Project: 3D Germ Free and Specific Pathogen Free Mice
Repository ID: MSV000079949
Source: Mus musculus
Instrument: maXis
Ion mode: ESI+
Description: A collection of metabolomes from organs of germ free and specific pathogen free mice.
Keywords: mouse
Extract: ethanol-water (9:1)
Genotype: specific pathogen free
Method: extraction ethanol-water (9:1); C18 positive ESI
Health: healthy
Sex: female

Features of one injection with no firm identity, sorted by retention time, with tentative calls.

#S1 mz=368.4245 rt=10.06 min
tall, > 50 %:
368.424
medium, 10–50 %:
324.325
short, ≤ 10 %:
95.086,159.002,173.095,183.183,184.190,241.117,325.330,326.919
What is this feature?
Ion formula probably C25H54N+.

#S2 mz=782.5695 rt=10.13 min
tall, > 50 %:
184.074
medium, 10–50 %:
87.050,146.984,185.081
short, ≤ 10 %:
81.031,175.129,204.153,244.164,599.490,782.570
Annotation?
Likely formula C44H80NO8P ([M+H]+, ion C44H81NO8P+). Class: Glycerophospholipids.
Annotated peaks: 146.984 C4H4O4P+ | 184.074 C5H15NO4P+ | 185.081 C9H13O4+ | 782.570 precursor

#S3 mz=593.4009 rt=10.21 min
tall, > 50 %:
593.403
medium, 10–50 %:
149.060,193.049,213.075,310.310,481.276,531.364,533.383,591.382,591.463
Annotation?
Ion formula probably C32H58NaO8+. This scan alone may not settle the call.

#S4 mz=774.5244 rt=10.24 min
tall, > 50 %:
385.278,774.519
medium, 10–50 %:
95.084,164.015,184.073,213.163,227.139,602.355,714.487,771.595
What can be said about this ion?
Unassigned.

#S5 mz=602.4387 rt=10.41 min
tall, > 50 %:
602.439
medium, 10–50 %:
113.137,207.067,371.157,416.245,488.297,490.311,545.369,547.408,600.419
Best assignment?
Ion formula probably C34H61NNaO6+. This scan alone may not settle the call.

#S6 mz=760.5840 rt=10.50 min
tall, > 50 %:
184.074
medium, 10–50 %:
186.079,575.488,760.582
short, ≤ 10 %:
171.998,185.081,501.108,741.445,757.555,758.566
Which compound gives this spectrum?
Likely formula C42H82NO8P ([M+H]+, ion C42H83NO8P+). Class: Glycerophospholipids.
Annotated peaks: 184.074 C5H15NO4P+ | 185.081 C9H13O4+ | 760.582 precursor

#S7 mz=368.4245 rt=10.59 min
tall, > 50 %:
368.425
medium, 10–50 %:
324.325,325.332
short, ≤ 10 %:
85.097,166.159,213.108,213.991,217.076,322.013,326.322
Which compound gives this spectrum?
Ion formula probably C25H54N+. This scan alone may not settle the call.

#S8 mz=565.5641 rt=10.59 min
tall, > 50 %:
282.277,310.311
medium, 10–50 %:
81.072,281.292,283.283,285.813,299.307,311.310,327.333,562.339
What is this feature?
Ion formula probably C36H73N2O2+.

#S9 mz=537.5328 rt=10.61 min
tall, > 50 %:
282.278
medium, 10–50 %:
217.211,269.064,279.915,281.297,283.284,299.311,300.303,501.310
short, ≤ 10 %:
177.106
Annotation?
Ion formula probably C34H69N2O2+.
Chance of each structure for C34H68N2O2 [M+H]+: 20% N-[2-(hexadecanoylamino)ethyl]hexadecanamide, CCCCCCCCCCCCCCCC(=O)NCCNC(=O)CCCCCCCCCCCCCCC | 5% 2-hexyl-N-[2-(2-hexyldecanoylamino)ethyl]decanamide, CCCCCCCCC(CCCCCC)C(=O)NCCNC(=O)C(CCCCCC)CCCCCCCC | 75% other
Annotated peaks: 282.278 C18H36NO+

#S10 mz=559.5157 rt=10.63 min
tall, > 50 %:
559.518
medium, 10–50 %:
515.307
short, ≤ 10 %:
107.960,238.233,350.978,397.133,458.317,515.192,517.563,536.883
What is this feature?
Ion formula probably C34H68N2NaO2+. Another ion of the same compound would help confirm this.

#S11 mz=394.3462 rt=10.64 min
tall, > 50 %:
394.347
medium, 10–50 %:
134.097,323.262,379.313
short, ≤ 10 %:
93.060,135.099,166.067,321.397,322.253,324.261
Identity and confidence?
Ion formula probably C28H44N+.

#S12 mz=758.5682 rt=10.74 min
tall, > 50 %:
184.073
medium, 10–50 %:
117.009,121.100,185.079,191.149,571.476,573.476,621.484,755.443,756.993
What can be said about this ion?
Probably PC 34:2, C42H80NO8P, as [M+H]+.

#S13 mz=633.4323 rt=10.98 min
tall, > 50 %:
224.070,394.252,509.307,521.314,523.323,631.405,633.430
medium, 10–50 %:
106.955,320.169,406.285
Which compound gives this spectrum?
Ion formula probably C35H62NaO8+. This scan alone may not settle the call. Much of the strong signal is not assigned to this ion.

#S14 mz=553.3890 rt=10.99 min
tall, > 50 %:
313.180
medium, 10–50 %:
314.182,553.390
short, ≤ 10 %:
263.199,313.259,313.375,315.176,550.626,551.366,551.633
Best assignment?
Ion formula probably C30H58NaO5S+.
Chance of each structure for C30H58O5S [M+Na]+: 35% Didodecyl 3,3'-sulphinylbispropionate, CCCCCCCCCCCCOC(=O)CC[S+]([O-])CCC(=O)OCCCCCCCCCCCC | 65% other
Annotated peaks: 263.199 C15H28NaO2+ | 313.180 C15H30NaO3S+ | 553.390 precursor

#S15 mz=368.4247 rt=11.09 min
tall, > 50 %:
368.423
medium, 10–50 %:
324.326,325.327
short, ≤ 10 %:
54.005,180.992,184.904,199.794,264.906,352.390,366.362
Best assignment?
Ion formula probably C25H54N+.
